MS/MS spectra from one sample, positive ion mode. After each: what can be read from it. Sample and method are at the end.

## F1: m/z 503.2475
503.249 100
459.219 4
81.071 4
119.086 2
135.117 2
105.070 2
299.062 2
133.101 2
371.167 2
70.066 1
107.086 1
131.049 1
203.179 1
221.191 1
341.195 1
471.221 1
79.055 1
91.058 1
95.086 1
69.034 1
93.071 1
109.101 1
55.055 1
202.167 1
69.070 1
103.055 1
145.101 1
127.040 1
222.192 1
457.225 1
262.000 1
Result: Losses from the precursor: CH4O to 471.221, C6H10O5 to 341.195. By mass alone: 135.117 C10H15+, 119.086 C9H11+, 105.070 C8H9+. Formula: undetermined. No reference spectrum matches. Collision energy 27.5.

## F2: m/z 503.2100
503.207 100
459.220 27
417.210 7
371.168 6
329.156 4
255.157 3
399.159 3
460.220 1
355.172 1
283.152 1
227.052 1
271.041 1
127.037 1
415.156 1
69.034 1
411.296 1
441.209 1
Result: Losses from the precursor: CO2 to 459.220, C3H2O3 to 417.210, C5H8O4 to 371.168. Formula: undetermined. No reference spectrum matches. Collision energy 27.5.

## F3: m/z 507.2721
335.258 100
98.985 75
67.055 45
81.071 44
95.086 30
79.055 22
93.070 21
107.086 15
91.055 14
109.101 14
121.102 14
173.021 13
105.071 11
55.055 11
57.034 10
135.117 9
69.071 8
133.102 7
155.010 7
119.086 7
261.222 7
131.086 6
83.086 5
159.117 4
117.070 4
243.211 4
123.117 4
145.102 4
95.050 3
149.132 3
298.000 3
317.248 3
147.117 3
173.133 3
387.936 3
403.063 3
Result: Peaks explained: 335.258 C21H35O3+, 98.985 H4O4P+. Probably LPG 18:3, C24H43O9P, as [M+H]+. Collision energy 27.5.

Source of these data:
Study organism: Leonurus japonicus
Mass spectrometer: Q Exactive
Dataset: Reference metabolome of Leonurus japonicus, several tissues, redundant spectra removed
